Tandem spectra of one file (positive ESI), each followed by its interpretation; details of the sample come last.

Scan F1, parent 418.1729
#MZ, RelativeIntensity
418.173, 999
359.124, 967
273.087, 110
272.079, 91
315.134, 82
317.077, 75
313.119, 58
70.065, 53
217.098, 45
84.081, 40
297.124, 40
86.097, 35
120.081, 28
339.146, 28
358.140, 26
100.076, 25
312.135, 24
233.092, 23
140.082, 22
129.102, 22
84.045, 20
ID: Likely formula C19H23N5O6 ([M+H]+, ion C19H24N5O6+). Estimated probability 0.90. It comes off at 2.2 min.
Assigned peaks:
- 70.065: C4H8N+
- 84.081: C5H10N+
- 217.098: C12H13N2O2+
- 273.087: C14H13N2O4+
- 297.124: C17H17N2O3+
- 313.119: C17H17N2O4+
- 315.134: C17H19N2O4+
- 317.077: C15H13N2O6+
- 359.124: C18H19N2O6+ (CH5N3 lost)
- 418.173: C19H24N5O6+ precursor

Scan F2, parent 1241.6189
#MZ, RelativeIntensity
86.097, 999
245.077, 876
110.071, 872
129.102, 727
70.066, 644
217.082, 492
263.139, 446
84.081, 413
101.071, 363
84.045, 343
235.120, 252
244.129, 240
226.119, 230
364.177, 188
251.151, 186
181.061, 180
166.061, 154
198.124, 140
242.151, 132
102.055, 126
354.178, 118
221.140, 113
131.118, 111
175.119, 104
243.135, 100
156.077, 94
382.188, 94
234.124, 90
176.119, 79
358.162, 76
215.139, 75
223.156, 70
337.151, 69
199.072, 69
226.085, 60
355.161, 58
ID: Likely formula C27H43N7O9 ([2M+Na]+, ion C54H86N14NaO18+). This ion alone may not settle the call. Estimated probability 0.84. It comes off at 2.7 min.
Assigned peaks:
- 70.066: C4H8N+
- 84.045: C4H6NO+
- 84.081: C5H10N+
- 86.097: C5H12N+
- 101.071: C4H9N2O+
- 102.055: C4H8NO2+
- 110.071: C5H8N3+
- 129.102: C6H13N2O+
- 131.118: C6H15N2O+
- 156.077: C6H10N3O2+
- 166.061: C7H8N3O2+
- 175.119: C6H15N4O2+
- 176.119: C10H14N3+
- 181.061: C8H9N2O3+
- 198.124: C9H16N3O2+
- 199.072: C8H11N2O4+
- 215.139: C10H19N2O3+
- 217.082: C8H13N2O5+
- 221.140: C11H17N4O+
- 223.156: C11H19N4O+
- 226.119: C10H16N3O3+
- 234.124: C12H16N3O2+
- 235.120: C11H15N4O2+
- 242.151: C11H20N3O3+
- 251.151: C12H19N4O2+
- 263.139: C14H19N2O3+

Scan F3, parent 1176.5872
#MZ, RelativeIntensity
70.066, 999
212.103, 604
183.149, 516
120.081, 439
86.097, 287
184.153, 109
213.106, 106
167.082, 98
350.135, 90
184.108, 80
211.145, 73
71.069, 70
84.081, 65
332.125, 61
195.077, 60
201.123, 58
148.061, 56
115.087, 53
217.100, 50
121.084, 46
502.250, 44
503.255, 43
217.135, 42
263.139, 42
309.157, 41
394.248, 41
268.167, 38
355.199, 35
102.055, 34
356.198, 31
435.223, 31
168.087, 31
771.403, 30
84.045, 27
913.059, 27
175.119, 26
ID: Small ions: 167.082 C8H11N2O2+, 148.061 C5H10NO4+, 120.081 C8H10N+, 115.087 C5H11N2O+, 86.097 C5H12N+, 84.081 C5H10N+, 70.066 C4H8N+. No confident formula. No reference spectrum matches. It comes off at 3.8 min.

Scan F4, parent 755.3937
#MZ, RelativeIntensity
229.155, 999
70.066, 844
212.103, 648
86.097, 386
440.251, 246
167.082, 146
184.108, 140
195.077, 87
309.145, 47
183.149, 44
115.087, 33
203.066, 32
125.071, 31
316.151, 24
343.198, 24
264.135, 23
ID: Likely formula C33H54N8O12 ([M+H]+, ion C33H55N8O12+). Estimated probability 0.87. It comes off at 2.9 min.
Assigned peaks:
- 70.066: C4H8N+
- 86.097: C5H12N+
- 167.082: C8H11N2O2+
- 183.149: C10H19N2O+
- 184.108: C8H14N3O2+
- 195.077: C9H11N2O3+
- 212.103: C9H14N3O3+
- 229.155: C11H21N2O3+
- 309.145: C15H21N2O5+

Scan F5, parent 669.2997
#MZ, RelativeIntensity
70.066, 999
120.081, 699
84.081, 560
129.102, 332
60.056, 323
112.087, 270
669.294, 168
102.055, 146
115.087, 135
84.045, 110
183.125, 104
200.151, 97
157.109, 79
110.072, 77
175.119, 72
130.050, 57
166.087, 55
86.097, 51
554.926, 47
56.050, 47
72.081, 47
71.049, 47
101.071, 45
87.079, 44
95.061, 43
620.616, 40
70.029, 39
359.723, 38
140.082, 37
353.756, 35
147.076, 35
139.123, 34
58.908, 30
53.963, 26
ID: Small ions: 166.087 C9H12NO2+, 157.109 C6H13N4O+, 130.050 C5H8NO3+, 129.102 C6H13N2O+, 120.081 C8H10N+, 115.087 C5H11N2O+, 112.087 C5H10N3+, 110.072 C5H8N3+, 102.055 C4H8NO2+, 86.097 C5H12N+, 84.081 C5H10N+, 84.045 C4H6NO+, 70.066 C4H8N+. No confident formula. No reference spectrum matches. It comes off at 2.0 min.

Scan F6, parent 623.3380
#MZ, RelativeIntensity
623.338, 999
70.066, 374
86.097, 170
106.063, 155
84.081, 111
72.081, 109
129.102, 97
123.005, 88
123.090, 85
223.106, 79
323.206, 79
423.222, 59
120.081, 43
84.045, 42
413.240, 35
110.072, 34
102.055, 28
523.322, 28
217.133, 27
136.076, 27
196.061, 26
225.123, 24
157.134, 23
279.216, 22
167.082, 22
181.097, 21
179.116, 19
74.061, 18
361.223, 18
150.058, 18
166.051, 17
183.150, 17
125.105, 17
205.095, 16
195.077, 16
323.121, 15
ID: Likely formula C27H48N6O9 ([M+Na]+, ion C27H48N6NaO9+). A better scan would help confirm this. Estimated probability 0.92. It comes off at 3.0 min.
Structure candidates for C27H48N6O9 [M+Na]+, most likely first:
- 0.30 deferrioxamine E, O=C1CCC(O)=NCCCCCN(O)C(=O)CCC(O)=NCCCCCN(O)C(=O)CCC(O)=NCCCCCN1O
- 0.70 other
Assigned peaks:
- 70.066: C4H8N+
- 72.081: C4H10N+
- 74.061: C3H8NO+
- 84.045: C4H6NO+
- 84.081: C5H10N+
- 86.097: C5H12N+
- 102.055: C4H8NO2+
- 106.063: C5H9NNa+
- 110.072: C5H8N3+
- 120.081: C8H10N+
- 123.005: C4H4NaO3+
- 123.090: C5H12N2Na+
- 125.105: C5H14N2Na+
- 129.102: C6H13N2O+
- 136.076: C8H10NO+
- 157.134: C8H17N2O+
- 167.082: C8H11N2O2+
- 179.116: C8H16N2NaO+
- 181.097: C9H13N2O2+
- 183.150: C10H19N2O+
- 195.077: C9H11N2O3+
- 196.061: C9H10NO4+
- 205.095: C9H14N2NaO2+
- 217.133: C13H17N2O+
- 223.106: C9H16N2NaO3+
- 279.216: C13H28N4NaO+
- 413.240: C19H33N4O6+
- 523.322: C23H44N6NaO6+
- 623.338: C27H48N6NaO9+ precursor

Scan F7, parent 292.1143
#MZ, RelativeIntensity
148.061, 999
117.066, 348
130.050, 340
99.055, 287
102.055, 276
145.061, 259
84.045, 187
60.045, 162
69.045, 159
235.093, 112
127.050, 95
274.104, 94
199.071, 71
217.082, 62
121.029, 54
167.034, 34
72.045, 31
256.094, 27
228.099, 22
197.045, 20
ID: Tentatively Gly-Ser-Glu, NCC(=O)NC(CO)C(=O)NC(CCC(=O)O)C(=O)O or a related isomer (C10H17N3O7, [M+H]+). Estimated probability 0.51. It comes off at 3.2 min.
Structure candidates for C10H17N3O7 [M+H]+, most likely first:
- 0.51 Gly-Ser-Glu, NCC(=O)NC(CO)C(=O)NC(CCC(=O)O)C(=O)O
- 0.49 other
Assigned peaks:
- 60.045: C2H6NO+
- 69.045: C3H5N2+
- 84.045: C4H6NO+
- 99.055: C4H7N2O+
- 102.055: C4H8NO2+
- 117.066: C4H9N2O2+
- 121.029: C7H5O2+
- 127.050: C5H7N2O2+
- 130.050: C5H8NO3+
- 145.061: C5H9N2O3+
- 148.061: C5H10NO4+
- 199.071: C8H11N2O4+ (C2H7NO3 lost)
- 217.082: C8H13N2O5+ (C2H5NO2 lost)
- 235.093: C8H15N2O6+ (C2H3NO lost)
- 274.104: C10H16N3O6+ (H2O lost)

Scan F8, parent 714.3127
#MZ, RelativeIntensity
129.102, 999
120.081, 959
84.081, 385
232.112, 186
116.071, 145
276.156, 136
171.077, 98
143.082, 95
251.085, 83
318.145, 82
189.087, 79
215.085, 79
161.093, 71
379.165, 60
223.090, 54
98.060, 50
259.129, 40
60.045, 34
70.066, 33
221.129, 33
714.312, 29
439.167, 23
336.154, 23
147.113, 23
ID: Small ions: 171.077 C7H11N2O3+, 161.093 C6H13N2O3+, 143.082 C6H11N2O2+, 129.102 C6H13N2O+, 120.081 C8H10N+, 116.071 C5H10NO2+, 98.060 C5H8NO+, 84.081 C5H10N+. No confident formula. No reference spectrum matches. It comes off at 2.0 min.

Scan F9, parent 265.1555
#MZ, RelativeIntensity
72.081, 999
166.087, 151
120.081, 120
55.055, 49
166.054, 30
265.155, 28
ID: [M+H]+ of C14H20N2O3; probably Valylphenylalanine, CC(C)C(N)C(=O)NC(Cc1ccccc1)C(=O)O or a near isomer. Class: Carboxylic acids and derivatives. Estimated probability 0.77. It comes off at 3.3 min.
Structure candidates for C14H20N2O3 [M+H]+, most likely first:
- 0.77 Valylphenylalanine, CC(C)C(N)C(=O)NC(Cc1ccccc1)C(=O)O
- 0.23 other
Assigned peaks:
- 55.055: C4H7+
- 72.081: C4H10N+
- 120.081: C8H10N+
- 166.087: C9H12NO2+ (C5H9NO lost)
- 265.155: C14H21N2O3+ precursor

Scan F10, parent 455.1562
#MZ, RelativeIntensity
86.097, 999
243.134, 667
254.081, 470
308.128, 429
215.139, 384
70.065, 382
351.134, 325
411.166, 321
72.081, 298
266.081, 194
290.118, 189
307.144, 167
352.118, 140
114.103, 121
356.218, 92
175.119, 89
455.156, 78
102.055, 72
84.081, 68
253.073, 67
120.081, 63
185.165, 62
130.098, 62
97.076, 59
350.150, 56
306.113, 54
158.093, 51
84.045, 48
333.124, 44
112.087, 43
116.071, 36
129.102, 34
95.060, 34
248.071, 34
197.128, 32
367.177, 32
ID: Neutral losses: CO2 to 411.166. Candidate ion formulas, none certain: C22H23N4O7+ (97% of fragment height). The first would be C22H22N4O7 as [M+H]+. Assuming C22H23N4O7+: main product ions: 411.166 C21H23N4O5+, 352.118 C20H18NO5+, 351.134 C20H19N2O4+, 350.150 C20H20N3O3+, 333.124 C20H17N2O3+, 308.128 C19H18NO3+, 307.144 C19H19N2O2+, 306.113 C19H16NO3+, 290.118 C19H16NO2+, 266.081 C16H12NO3+, 254.081 C15H12NO3+, 175.119 C6H15N4O2+, 158.093 C6H12N3O2+, 130.098 C5H12N3O+, 120.081 C8H10N+, 114.103 C5H12N3+, 112.087 C5H10N3+, 102.055 C4H8NO2+, 97.076 C5H9N2+, 86.097 C5H12N+, 84.081 C5H10N+, 84.045 C4H6NO+, 72.081 C4H10N+, 70.065 C4H8N+. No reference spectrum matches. It comes off at 3.0 min.

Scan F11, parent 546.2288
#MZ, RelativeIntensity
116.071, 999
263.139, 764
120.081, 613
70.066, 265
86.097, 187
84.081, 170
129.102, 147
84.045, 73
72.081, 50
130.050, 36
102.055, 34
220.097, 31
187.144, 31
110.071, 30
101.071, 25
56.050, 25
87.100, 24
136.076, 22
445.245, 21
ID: Small ions: 129.102 C6H13N2O+, 120.081 C8H10N+, 116.071 C5H10NO2+, 86.097 C5H12N+, 84.081 C5H10N+, 84.045 C4H6NO+, 70.066 C4H8N+. Candidate ion formulas, none certain: C23H36N3O12+ (96% of fragment height). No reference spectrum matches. It comes off at 2.1 min.

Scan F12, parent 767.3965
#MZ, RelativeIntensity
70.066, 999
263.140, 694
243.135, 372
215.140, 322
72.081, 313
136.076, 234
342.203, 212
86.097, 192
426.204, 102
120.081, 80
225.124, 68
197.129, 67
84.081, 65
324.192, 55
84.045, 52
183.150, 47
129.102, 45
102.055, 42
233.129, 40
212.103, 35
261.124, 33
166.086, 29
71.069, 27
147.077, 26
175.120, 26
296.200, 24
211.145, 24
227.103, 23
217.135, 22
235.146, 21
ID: Small ions: 136.076 C8H10NO+, 120.081 C8H10N+, 86.097 C5H12N+, 84.081 C5H10N+, 84.045 C4H6NO+, 72.081 C4H10N+, 70.066 C4H8N+. No confident formula. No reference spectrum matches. It comes off at 3.7 min.

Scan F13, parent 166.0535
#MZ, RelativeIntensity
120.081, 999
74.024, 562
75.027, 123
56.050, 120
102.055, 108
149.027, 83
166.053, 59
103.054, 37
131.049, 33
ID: Composition C5H12NO3S+; not identified further. Much of the strong signal is not assigned to this ion. It comes off at 2.5 min.

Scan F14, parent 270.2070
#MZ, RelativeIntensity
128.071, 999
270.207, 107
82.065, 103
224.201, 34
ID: Likely formula C15H27NO3 ([M+H]+, ion C15H28NO3+). Class: Fatty Acyls. Estimated probability 0.74. It comes off at 3.7 min.
Assigned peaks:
- 82.065: C5H8N+
- 128.071: C6H10NO2+
- 270.207: C15H28NO3+ precursor

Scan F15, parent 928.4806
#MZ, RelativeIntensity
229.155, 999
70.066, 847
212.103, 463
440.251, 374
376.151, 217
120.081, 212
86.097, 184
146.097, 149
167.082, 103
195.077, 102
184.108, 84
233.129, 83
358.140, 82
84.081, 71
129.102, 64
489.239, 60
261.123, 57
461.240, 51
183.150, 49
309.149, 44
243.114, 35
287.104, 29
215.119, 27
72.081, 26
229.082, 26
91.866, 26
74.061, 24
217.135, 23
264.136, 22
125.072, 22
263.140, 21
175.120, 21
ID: Small ions: 167.082 C8H11N2O2+, 146.097 C10H12N+, 129.102 C6H13N2O+, 120.081 C8H10N+, 86.097 C5H12N+, 84.081 C5H10N+, 70.066 C4H8N+. No confident formula. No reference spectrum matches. It comes off at 3.7 min.

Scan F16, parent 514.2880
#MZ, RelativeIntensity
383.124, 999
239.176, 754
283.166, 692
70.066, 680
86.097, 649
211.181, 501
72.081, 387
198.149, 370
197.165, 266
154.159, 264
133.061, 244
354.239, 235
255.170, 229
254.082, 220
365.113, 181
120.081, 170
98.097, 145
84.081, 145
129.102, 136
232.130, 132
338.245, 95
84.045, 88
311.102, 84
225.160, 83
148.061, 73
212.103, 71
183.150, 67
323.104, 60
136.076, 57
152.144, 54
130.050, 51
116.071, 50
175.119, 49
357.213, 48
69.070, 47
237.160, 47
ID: Small ions: 154.159 C10H20N+, 152.144 C10H18N+, 136.076 C8H10NO+, 130.050 C5H8NO3+, 129.102 C6H13N2O+, 120.081 C8H10N+, 116.071 C5H10NO2+, 98.097 C6H12N+, 86.097 C5H12N+, 84.081 C5H10N+, 84.045 C4H6NO+, 72.081 C4H10N+, 70.066 C4H8N+. No confident formula. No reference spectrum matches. It comes off at 3.6 min.

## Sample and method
Species named by the depositors: Bacteria
Acquired on: Q Exactive
Preparation in this study: Methanol extraction of cultures; C18 reversed-phase UHPLC, Thermo Q Exactive, positive polarity data-dependent LC-MS/MS.
Strain: JB182
Study: Cheese culture extracts 20190516
